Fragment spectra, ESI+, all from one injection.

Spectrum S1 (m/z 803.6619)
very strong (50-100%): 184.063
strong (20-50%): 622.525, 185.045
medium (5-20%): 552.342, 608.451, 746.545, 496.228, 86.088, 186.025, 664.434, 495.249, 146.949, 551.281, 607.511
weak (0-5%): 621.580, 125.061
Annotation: Ion formula probably C45H92N2O7P+. A better scan would help confirm this. Retention time: 1634 s.

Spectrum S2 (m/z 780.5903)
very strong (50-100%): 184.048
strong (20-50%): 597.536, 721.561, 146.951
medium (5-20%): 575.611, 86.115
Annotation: A weak lead: PE 40:3, C45H84NO8P, [M+H-H2O]+. A better scan would help confirm this. Retention time: 1626 s.

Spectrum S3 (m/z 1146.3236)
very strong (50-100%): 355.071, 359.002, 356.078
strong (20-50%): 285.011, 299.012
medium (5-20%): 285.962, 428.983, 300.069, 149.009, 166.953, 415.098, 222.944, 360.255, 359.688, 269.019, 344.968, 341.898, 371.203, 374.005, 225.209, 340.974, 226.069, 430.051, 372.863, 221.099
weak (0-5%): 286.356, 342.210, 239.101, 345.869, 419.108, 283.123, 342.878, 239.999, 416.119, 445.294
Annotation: Likely siloxane background ion. A better scan would help confirm this. Retention time: 1629 s.

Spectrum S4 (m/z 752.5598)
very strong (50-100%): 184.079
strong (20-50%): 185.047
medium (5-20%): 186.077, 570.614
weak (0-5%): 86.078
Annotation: Ion formula probably C43H79NO7P+. A better scan would help confirm this. Much of the strong signal is not assigned to this ion. Retention time: 1629 s.

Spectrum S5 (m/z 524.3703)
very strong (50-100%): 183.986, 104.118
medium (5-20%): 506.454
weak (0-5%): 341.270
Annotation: Composition C26H55NO7P+; not identified further. A better scan would help confirm this. Retention time: 1630 s.

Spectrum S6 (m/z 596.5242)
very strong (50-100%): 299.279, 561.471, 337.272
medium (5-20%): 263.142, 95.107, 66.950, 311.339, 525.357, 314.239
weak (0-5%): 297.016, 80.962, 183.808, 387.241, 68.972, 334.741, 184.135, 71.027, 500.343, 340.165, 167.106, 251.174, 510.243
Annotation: Ion formula probably C36H70NO5+. Retention time: 1627 s.

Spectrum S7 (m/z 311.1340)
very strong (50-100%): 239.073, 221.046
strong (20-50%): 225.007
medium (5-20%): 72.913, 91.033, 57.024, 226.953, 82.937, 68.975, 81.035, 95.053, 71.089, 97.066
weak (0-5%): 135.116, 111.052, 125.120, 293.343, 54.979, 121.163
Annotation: Likely siloxane background ion. A better scan would help confirm this. Retention time: 1628 s.

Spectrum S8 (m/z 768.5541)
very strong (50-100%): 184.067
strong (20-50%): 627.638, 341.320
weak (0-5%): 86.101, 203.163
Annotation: Composition C43H79NO8P+; not identified further. Much of the strong signal is not assigned to this ion. Retention time: 1632 s.

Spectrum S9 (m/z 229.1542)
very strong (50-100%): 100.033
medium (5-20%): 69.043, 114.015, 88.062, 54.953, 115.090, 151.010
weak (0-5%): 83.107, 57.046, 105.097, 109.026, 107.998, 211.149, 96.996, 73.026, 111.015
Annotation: Ion formula probably C11H21N2O3+. A better scan would help confirm this. Much of the strong signal is not assigned to this ion. Retention time: 1633 s.

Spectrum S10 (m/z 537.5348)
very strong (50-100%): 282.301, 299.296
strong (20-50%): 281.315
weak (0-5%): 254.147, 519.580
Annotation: Composition C34H69N2O2+; not identified further. A better scan would help confirm this. Retention time: 1633 s.

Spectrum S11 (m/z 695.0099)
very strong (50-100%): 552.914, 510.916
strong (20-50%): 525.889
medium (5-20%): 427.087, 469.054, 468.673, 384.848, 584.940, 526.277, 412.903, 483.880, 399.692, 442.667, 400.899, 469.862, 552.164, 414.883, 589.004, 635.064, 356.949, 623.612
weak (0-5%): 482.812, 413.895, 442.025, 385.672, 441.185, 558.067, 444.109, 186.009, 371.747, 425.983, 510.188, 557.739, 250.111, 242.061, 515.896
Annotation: Likely inorganic or metal-containing ion. Retention time: 1634 s.

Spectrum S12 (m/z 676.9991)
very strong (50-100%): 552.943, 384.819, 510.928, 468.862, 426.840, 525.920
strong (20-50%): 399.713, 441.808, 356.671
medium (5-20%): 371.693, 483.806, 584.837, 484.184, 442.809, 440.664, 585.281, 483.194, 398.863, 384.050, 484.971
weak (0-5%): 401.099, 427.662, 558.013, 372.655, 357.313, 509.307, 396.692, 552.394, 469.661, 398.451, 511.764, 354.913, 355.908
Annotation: Likely inorganic or metal-containing ion. Retention time: 1629 s.

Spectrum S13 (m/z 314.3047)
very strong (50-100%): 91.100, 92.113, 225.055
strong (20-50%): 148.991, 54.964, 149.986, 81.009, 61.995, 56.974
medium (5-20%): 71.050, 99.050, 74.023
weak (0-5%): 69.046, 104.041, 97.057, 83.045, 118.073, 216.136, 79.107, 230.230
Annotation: Ion formula probably C19H40NO2+. A better scan would help confirm this. Much of the strong signal is not assigned to this ion. Retention time: 1633 s.

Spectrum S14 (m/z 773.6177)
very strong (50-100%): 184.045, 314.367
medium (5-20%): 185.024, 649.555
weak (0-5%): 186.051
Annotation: Ion formula probably C43H86N2O7P+. A better scan would help confirm this. Retention time: 1634 s.

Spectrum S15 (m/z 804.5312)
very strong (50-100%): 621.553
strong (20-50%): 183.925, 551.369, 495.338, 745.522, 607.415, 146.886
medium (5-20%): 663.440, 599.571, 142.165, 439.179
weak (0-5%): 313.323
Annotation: Ion formula probably C44H80KNO7P+. Another ion of the same compound would help confirm this. Retention time: 1626 s.

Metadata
Sample origin: Homo sapiens
Mass spectrometer: Orbitrap Eclipse
Method: MS/MS in quadrupole linear ion trap
Material: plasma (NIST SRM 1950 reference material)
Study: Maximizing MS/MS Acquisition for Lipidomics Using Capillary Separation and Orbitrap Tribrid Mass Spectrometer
Keywords: lipidomics, nanoLC, tribrid instrument
